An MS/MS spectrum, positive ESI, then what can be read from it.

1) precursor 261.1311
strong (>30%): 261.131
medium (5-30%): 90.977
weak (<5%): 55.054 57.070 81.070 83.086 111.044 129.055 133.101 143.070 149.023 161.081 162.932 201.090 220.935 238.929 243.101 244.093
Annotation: The ion is C10H22NaO6+. This ion alone may not settle the call. RT 4.5 min.

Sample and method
Instrument: Q Exactive
This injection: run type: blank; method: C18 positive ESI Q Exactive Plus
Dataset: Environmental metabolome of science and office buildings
Tags: built environment
Accession: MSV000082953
